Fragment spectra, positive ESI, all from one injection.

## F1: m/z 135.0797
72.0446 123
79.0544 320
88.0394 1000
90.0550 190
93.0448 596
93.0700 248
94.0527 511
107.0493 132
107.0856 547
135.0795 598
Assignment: Best ion formula, uncertain: C9H11O+. This scan alone may not settle the call. tR 8.7 min.

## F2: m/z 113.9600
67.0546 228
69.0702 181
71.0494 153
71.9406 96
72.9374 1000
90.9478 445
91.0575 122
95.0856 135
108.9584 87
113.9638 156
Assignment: Likely inorganic or metal-containing ion. This scan alone may not settle the call. Confidence 0.64. tR 8.7 min.

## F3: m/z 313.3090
57.0704 1000 <C4H9+>
69.0703 197 <C5H9+>
71.0859 713 <C5H11+>
81.0701 169 <C6H9+>
83.0856 194 <C6H11+>
85.1013 411 <C6H13+>
89.0599 284
95.0856 220 <C7H11+>
103.0755 264 <C5H11O2+>
285.2786 924 <C18H37O2+>
Assignment: Ion C20H41O2+, likely [M+H]+ of C20H40O2; structure open. Class: Fatty Acyls. Confidence 1.00. tR 8.7 min.
Chance of each structure for C20H40O2 [M+H]+: ethyl stearate, CCCCCCCCCCCCCCCCCC(=O)OCC: 0.30; something else: 0.70

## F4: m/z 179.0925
81.0701 183 <C6H9+>
95.0604 314 <C5H7N2+>
105.0699 107
109.1013 107
119.0491 248
133.1011 181
137.0821 1000 <C6H9N4+>
147.0442 417
161.0600 162
179.0925 119 <C8H11N4O+ (precursor)>
Assignment: Ion C8H11N4O+, likely [M+H]+ of C8H10N4O; structure open. This scan alone may not settle the call. Confidence 0.85. tR 8.7 min.

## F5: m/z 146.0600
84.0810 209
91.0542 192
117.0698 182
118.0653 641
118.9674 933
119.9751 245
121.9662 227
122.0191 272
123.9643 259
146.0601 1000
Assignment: Best ion formula, uncertain: C9H8NO+. Some main peaks are unassigned, so the spectrum may be mixed. tR 8.6 min.

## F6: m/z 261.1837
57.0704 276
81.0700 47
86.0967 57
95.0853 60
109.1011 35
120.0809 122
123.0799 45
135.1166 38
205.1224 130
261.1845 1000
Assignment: Precursor loses C4H8 to 205.1224. Small ions: 135.1166 C10H15+, 109.1011 C8H13+, 95.0853 C7H11+, 86.0967 C5H12N+, 81.0700 C6H9+, 57.0704 C4H9+. Often a marker: 86.0967 (leucine or isoleucine immonium); isomers are possible. Formula: undetermined. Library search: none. tR 8.6 min.

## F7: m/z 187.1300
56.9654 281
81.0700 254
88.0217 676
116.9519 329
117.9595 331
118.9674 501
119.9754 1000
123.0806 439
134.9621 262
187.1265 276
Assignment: Formula: undetermined. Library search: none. tR 8.7 min.

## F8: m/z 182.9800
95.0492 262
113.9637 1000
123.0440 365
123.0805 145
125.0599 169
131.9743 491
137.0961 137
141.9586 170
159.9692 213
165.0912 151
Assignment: Likely iron adduct ion: FeC6H9NS+. This scan alone may not settle the call. Confidence 0.70. tR 8.6 min.

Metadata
Sample origin: Homo sapiens
Mass spectrometer: Q Exactive
Study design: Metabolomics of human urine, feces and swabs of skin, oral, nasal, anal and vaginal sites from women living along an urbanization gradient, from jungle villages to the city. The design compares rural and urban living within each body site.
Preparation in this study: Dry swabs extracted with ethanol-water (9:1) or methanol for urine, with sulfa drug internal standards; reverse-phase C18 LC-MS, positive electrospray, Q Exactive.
Method: C18 positive ESI, Q Exactive
Material: feces
Extract: ethanol-water (9:1)
Clinical group: healthy
Study: Amerindians UrbanizationGradient
Tags: feces, urine, skin, urban
Accession: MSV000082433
